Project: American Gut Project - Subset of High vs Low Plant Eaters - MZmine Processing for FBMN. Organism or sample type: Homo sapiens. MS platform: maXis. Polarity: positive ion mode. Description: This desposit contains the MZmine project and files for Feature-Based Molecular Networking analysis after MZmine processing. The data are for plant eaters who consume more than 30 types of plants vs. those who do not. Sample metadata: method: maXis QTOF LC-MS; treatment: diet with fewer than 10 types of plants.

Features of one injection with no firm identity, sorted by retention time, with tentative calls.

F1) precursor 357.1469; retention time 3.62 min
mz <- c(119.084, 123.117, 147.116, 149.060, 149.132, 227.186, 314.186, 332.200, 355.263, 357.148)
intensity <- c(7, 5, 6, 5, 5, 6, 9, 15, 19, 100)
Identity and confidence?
Unassigned.

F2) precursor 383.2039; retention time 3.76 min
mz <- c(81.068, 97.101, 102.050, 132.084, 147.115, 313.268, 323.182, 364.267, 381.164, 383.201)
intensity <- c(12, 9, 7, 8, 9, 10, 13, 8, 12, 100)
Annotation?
Precursor loses C2H4O2 to 323.182.

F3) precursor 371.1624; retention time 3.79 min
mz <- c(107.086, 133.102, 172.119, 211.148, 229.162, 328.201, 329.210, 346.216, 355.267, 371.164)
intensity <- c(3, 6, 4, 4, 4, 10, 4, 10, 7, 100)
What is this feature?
Unassigned.

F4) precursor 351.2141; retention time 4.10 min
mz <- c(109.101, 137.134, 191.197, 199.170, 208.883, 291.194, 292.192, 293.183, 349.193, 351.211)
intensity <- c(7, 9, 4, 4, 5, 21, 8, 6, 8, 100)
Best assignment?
Tentative composition C18H32NaO5+.

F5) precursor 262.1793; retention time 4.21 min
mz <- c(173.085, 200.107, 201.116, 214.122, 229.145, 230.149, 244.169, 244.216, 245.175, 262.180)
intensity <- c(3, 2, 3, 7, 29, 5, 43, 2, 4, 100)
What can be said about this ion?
C16H24NO2+; most likely C16H23NO2 as [M+H]+. No structure assigned. A better scan would help confirm this.
Annotated peaks: m/z 262.180 precursor; m/z 244.169 C16H22NO+ (loss of H2O); m/z 229.145 C15H19NO+•; m/z 214.122 C14H16NO+ (loss of C2H8O); m/z 200.107 C13H14NO+ (loss of C3H10O)

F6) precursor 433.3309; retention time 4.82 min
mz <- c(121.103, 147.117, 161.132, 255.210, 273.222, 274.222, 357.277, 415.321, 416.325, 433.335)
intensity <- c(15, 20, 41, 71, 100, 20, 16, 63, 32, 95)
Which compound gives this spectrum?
Precursor loses H2O to 415.321. Ranked ion formulas (unconfirmed): C27H45O4+ 0.96. If C27H45O4+: peaks explained: 415.321 C27H43O3+, 357.277 C24H37O2+, 273.222 C19H29O+, 255.210 C19H27+, 161.132 C12H17+, 147.117 C11H15+.

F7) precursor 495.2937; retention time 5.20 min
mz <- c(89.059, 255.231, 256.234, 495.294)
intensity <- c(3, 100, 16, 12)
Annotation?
Tentative composition C25H44NaO8+. A better scan would help confirm this.
Annotated peaks: m/z 495.294 precursor; m/z 255.231 C16H31O2+

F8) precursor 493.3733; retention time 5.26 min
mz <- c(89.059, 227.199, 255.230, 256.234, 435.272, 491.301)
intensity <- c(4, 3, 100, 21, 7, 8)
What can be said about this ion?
Tentatively CCCCCCCCCCCCCC(=O)OCCOCCOCCOCCOCCOCCO or a related isomer (C26H52O8, [M+H]+). Likely class: Fatty Acyls.
Annotated peaks: m/z 255.230 C16H31O2+; m/z 89.059 C4H9O2+
Candidates for C26H52O8 [M+H]+, with the chance of each: 65% CCCCCCCCCCCCCC(=O)OCCOCCOCCOCCOCCOCCO; 35% something else

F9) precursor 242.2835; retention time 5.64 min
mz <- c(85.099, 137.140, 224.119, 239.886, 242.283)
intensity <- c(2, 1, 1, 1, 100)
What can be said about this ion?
Composition C16H36N+; not identified further.

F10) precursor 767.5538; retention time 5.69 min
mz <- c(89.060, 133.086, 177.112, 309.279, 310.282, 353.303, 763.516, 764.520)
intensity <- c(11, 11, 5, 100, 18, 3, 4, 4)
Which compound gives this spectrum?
Tentative composition C40H79O13+.
Annotated peaks: m/z 309.279 C20H37O2+; m/z 177.112 C8H17O4+; m/z 133.086 C6H13O3+; m/z 89.060 C4H9O2+
Candidates for C40H78O13 [M+H]+, with the chance of each: 14% CCCCCCCCC=CCCCCCCCC(=O)OCCOCCOCCOCCOCCOCCOCCOCCOCCOCCOCCO (in silico); 86% something else

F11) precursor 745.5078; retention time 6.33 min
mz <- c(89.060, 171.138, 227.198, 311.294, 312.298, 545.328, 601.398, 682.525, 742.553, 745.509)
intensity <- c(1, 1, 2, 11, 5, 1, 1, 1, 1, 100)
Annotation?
Tentative composition C38H74NaO12+. This ion alone may not settle the call.
Annotated peaks: m/z 745.509 precursor; m/z 545.328 C26H50NaO10+; m/z 311.294 C20H39O2+; m/z 171.138 C10H19O2+; m/z 89.060 C4H9O2+

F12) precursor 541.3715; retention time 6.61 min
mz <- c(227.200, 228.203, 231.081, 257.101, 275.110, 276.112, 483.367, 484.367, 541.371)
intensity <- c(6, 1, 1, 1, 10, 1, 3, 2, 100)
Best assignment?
Likely CCCCCCCCCCCCCCCCCC(=O)OCCOCCOCCOCCOCC(=O)O or a close isomer (C28H54O8, [M+Na]+).
Annotated peaks: m/z 541.371 precursor; m/z 257.101 C12H17O6+; m/z 227.200 C14H27O2+
Candidates for C28H54O8 [M+Na]+, with the chance of each: 72% CCCCCCCCCCCCCCCCCC(=O)OCCOCCOCCOCCOCC(=O)O; 28% something else

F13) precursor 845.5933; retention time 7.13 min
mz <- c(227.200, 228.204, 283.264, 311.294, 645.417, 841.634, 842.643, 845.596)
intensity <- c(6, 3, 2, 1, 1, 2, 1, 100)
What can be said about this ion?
Tentatively CCCCCCCCCCCC(=O)OCCOCCOCCOCCOCCOCCOCCOCCOCCOCCOC(=O)CCCCCCCCCCC or a related isomer (C44H86O13, [M+Na]+). Likely class: Glycerolipids.
Annotated peaks: m/z 845.596 precursor; m/z 645.417 C32H62NaO11+; m/z 311.294 C20H39O2+; m/z 283.264 C18H35O2+; m/z 227.200 C14H27O2+
Candidates for C44H86O13 [M+Na]+, with the chance of each: 68% CCCCCCCCCCCC(=O)OCCOCCOCCOCCOCCOCCOCCOCCOCCOCCOC(=O)CCCCCCCCCCC; 32% something else

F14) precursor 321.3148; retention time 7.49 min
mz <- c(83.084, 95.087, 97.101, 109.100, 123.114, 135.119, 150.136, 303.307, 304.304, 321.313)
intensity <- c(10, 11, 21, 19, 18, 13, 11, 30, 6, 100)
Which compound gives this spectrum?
Composition C22H41O+; not identified further.

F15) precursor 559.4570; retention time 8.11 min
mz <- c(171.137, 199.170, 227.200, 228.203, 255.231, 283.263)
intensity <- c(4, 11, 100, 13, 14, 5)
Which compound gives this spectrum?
Tentative composition C32H63O7+.
Annotated peaks: m/z 283.263 C18H35O2+; m/z 255.231 C16H31O2+; m/z 227.200 C14H27O2+; m/z 199.170 C12H23O2+
Candidates for C32H62O7 [M+H]+, with the chance of each: 43% CCCCCCCCCCCC(=O)OCCOCCOCCOCCOC(=O)CCCCCCCCCCC; 57% something else
